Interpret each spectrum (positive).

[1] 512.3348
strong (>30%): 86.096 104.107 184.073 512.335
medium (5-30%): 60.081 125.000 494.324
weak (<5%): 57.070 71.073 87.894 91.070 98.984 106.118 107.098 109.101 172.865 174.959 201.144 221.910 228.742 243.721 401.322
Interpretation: Tentatively the lipid LPC 16:0;O (C24H50NO8P, [M+H]+). Retention time: 383 s.

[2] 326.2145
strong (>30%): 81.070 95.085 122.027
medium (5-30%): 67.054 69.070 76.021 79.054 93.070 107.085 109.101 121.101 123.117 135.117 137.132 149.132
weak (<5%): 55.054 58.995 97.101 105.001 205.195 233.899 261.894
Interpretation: Fragment formulas: 95.085 C7H11+, 81.070 C6H9+. [M+H]+ of C18H31NO2S, probably S-farnesylcysteine, CC(C)=CCCC(C)=CCCC(C)=CCSCC(N)C(=O)O. Retention time: 383 s.
Possible structures for C18H31NO2S [M+H]+ (probability): S-farnesylcysteine, CC(C)=CCCC(C)=CCCC(C)=CCSCC(N)C(=O)O 70%; CC(C)=CCCC(C)=CCCC(C)=CCNC(CS)C(=O)O 8%; none of these 22%

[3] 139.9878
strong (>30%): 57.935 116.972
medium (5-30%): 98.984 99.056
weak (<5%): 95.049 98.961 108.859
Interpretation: Reads as inorganic or metal-containing ion. A better scan would help confirm this. Retention time: 385 s.

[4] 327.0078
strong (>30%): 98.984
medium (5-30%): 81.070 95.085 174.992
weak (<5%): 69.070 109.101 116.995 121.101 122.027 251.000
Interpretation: Main product ions: 95.085 C7H11+, 81.070 C6H9+. Tentative composition C9H19Cl3O4P+. Retention time: 386 s.

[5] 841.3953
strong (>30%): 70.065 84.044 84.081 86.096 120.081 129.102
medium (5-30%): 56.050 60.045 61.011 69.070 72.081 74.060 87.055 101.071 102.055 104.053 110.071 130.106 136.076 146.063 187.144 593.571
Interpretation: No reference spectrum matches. Formula: undetermined. Fragments with one fitting formula: 129.102 C6H13N2O+, 120.081 C8H10N+, 86.096 C5H12N+, 84.081 C5H10N+, 84.044 C4H6NO+, 74.060 C3H8NO+, 70.065 C4H8N+, 56.050 C3H6N+. Possible markers: 120.081 (phenylalanine immonium), 86.096 (leucine or isoleucine immonium), 84.081 (lysine or pipecolate immonium). Retention time: 387 s.

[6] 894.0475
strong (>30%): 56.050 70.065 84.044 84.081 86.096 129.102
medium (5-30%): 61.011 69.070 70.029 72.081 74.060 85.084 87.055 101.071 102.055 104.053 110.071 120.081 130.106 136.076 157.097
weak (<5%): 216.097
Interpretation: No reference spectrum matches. Formula: undetermined. Fragments with one fitting formula: 129.102 C6H13N2O+, 120.081 C8H10N+, 86.096 C5H12N+, 84.081 C5H10N+, 84.044 C4H6NO+, 74.060 C3H8NO+, 70.065 C4H8N+, 56.050 C3H6N+. Possible markers: 120.081 (phenylalanine immonium), 86.096 (leucine or isoleucine immonium), 84.081 (lysine or pipecolate immonium). Retention time: 388 s.

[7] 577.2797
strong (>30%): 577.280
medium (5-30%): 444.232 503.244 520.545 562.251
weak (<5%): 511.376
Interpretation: Tentative composition C35H37N4O4+. Retention time: 389 s.
Possible structures (probability): C=CC1=C(C)c2cc3[nH]c(cc4nc(cc5[nH]c(cc1[n+]2[CH2-])c(C)c5C=C)C(C)=C4CCC(=O)O)c(CCC(=O)O)c3C as [M+H]+ 33%; C=CC1=C(C)c2cc3[nH]c(cc4[n+]([CH2-])c(cc5[nH]c(cc1n2)c(C)c5C=C)C(C)=C4CCC(=O)O)c(CCC(=O)O)c3C as [M+H]+ 12%; C=Cc1c(C)c2cc3c(C=C)c(C)c(cc4nc(cc5nc(cc1[nH]2)C(C)=C5CCC(=O)O)C(CCC(=O)O)=C4C)n3C as [M+H]+ 11%; C=CC1=C(C)c2cc3nc(cc4[nH]c(cc5[nH]c(cc1[n+]2C)c(C)c5C=C)c(C)c4CCC(=O)O)C(CCC(=O)O)=C3C as [M]+ 5%; none of these 39%

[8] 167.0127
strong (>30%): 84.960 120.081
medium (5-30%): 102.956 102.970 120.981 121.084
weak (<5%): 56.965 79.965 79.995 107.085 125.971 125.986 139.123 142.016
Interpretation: Probably not a sample metabolite as such: calcium adduct ion, CaC5H7N2O2+. Retention time: 391 s.

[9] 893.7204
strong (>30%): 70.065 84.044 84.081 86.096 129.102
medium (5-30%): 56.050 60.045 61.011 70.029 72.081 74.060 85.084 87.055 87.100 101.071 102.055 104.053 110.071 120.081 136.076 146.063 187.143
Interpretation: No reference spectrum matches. Formula: undetermined. Fragments with one fitting formula: 129.102 C6H13N2O+, 120.081 C8H10N+, 87.055 C3H7N2O+, 86.096 C5H12N+, 84.081 C5H10N+, 84.044 C4H6NO+, 70.065 C4H8N+, 56.050 C3H6N+. Possible markers: 120.081 (phenylalanine immonium), 86.096 (leucine or isoleucine immonium), 84.081 (lysine or pipecolate immonium). Retention time: 392 s.

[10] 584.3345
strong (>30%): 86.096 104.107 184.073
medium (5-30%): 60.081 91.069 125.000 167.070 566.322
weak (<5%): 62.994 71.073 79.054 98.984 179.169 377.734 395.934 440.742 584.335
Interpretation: Fragment formulas: 184.073 C5H15NO4P+, 104.107 C5H14NO+. Tentatively the lipid LPC 22:6;O (C30H50NO8P, [M+H]+). Retention time: 393 s.

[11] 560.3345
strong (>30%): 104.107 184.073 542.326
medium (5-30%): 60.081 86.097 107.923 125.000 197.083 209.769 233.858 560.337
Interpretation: Ion C28H51NO8P+, likely [M+H]+ of C28H50NO8P; structure open. Likely class: Glycerophospholipids. Retention time: 393 s.

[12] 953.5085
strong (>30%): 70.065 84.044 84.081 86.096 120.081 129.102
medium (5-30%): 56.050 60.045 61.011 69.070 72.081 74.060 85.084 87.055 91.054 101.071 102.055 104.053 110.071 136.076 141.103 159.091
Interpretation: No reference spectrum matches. Formula: undetermined. Fragments with one fitting formula: 129.102 C6H13N2O+, 120.081 C8H10N+, 86.096 C5H12N+, 84.081 C5H10N+, 84.044 C4H6NO+, 72.081 C4H10N+, 70.065 C4H8N+, 56.050 C3H6N+. Possible markers: 120.081 (phenylalanine immonium), 86.096 (leucine or isoleucine immonium), 84.081 (lysine or pipecolate immonium). Retention time: 399 s.

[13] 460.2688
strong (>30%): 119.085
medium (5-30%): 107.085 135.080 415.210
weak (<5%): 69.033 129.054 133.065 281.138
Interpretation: Tentative composition C26H38NO6+. A better scan would help confirm this. Retention time: 399 s.

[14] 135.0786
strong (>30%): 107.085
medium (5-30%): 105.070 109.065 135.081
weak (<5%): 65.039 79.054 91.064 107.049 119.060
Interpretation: Ion C9H11O+, likely [M+H]+ of C9H10O; structure open. Retention time: 400 s.
Possible structures for C9H10O [M+H]+ (probability): Cinnamic alcohol, OCC=Cc1ccccc1 28%; 2,4-Dimethylbenzaldehyde, Cc1ccc(C=O)c(C)c1 11%; 2-but-1-en-3-yn-2-ylpent-2-enal, C#CC(=C)C(C=O)=CCC 3%; none of these 58%

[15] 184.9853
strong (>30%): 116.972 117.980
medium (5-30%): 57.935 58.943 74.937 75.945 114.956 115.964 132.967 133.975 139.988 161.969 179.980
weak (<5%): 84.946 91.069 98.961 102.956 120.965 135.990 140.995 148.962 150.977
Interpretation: Reads as inorganic or metal-containing ion. Retention time: 401 s.

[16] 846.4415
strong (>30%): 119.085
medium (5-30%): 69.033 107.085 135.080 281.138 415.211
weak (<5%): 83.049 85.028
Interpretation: Tentative composition C48H64NO12+. This ion alone may not settle the call. Retention time: 401 s.

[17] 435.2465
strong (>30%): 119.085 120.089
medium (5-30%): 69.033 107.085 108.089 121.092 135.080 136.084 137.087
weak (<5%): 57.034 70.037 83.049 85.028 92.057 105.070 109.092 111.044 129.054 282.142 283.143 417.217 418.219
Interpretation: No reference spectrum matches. Formula candidates: C23H35N2O6+ 0.09. Fragments with one fitting formula: 135.080 C9H11O+, 119.085 C9H11+, 107.085 C8H11+, 69.033 C4H5O+. Retention time: 401 s.

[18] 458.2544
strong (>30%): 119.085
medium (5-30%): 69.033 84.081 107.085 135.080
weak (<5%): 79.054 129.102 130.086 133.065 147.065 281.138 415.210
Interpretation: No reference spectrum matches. Formula candidates: C26H36NO6+ 0.40. Fragments with one fitting formula: 135.080 C9H11O+, 119.085 C9H11+, 107.085 C8H11+, 84.081 C5H10N+, 69.033 C4H5O+. Possible markers: 84.081 (lysine or pipecolate immonium). Retention time: 402 s.

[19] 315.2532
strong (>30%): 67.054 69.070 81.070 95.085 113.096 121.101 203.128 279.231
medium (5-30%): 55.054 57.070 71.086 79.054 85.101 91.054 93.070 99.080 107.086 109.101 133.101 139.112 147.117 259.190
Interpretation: Fragment formulas: 95.085 C7H11+, 81.070 C6H9+, 67.054 C5H7+. Ion C18H35O4+, likely [M+H]+ of C18H34O4; structure open. Retention time: 402 s.

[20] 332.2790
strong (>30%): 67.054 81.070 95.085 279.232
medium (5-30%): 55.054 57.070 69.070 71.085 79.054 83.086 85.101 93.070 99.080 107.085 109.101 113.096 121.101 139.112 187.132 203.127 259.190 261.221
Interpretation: Assigned ions: 279.232 C18H31O2+, 95.085 C7H11+, 81.070 C6H9+. Ion C18H38NO4+, likely [M+NH4]+ of C18H34O4; structure open. Retention time: 402 s.

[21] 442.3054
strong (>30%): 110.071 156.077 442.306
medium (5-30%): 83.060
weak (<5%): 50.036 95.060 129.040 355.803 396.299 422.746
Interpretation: Tentatively the lipid FA 20:4 amide of histidine (C26H39N3O3, [M+H]+). Retention time: 404 s.

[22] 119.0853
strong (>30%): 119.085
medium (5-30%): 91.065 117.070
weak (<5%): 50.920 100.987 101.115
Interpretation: The ion is C9H11+. May be an in-source fragment. Retention time: 407 s.

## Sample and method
Organism or sample type: Mus musculus
MS platform: Q Exactive
Study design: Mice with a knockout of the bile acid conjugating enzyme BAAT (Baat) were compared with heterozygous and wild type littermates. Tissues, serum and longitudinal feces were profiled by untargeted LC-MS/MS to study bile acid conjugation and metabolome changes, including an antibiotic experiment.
Genotype: wild type
Extract: 70% methanol
Material: liver
Project: BAAT knockout mouse metabolome
MassIVE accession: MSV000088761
